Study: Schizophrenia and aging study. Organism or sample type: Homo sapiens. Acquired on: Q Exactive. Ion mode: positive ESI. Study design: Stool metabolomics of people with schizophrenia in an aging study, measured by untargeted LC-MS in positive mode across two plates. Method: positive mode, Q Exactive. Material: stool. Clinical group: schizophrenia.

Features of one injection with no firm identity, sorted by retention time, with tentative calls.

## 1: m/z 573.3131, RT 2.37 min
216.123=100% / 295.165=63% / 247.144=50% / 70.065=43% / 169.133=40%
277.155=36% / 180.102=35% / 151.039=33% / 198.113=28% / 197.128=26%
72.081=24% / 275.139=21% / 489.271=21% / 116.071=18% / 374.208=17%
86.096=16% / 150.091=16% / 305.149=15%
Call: Tentative formulas, best first: C26H45N4O10+ (score 0.74, explains 96%). If right, neutral C26H44N4O10, [M+H]+. Under C26H45N4O10+: assigned ions: 305.149 C16H21N2O4+, 295.165 C15H23N2O4+, 277.155 C15H21N2O3+, 275.139 C15H19N2O3+, 247.144 C14H19N2O2+, 216.123 C10H18NO4+, 198.113 C10H16NO3+, 197.128 C10H17N2O2+, 180.102 C10H14NO2+, 169.133 C9H17N2O+, 151.039 C8H7O3+, 150.091 C9H12NO+, 116.071 C5H10NO2+, 86.096 C5H12N+, 72.081 C4H10N+, 70.065 C4H8N+.

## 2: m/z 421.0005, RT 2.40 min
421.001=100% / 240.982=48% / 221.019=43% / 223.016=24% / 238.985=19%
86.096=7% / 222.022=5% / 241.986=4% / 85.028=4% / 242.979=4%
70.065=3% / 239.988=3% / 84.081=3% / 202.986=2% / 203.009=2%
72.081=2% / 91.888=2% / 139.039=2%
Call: Low-mass fragments fit 86.096 C5H12N+, 85.028 C4H5O2+, 84.081 C5H10N+, 70.065 C4H8N+.

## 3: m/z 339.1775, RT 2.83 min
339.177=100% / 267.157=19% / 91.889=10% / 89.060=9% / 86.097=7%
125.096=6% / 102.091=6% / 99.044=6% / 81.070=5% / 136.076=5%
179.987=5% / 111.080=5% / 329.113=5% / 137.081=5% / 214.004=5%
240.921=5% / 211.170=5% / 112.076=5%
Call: Tentative composition C14H23N6O4+.
Annotated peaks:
  m/z 81.070 C6H9+
  m/z 86.097 C5H12N+
  m/z 99.044 C5H7O2+
  m/z 102.091 C5H12NO+
  m/z 111.080 C7H11O+
  m/z 112.076 C6H10NO+
  m/z 125.096 C8H13O+
  m/z 136.076 C8H10NO+
  m/z 267.157 C11H19N6O2+
  m/z 339.177 C14H23N6O4+ precursor
Chance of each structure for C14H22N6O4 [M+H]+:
  CNC(C(=O)OCCOCn1cnc2c(=O)[nH]c(N)nc21)C(C)C: 0.44
  not listed: 0.56
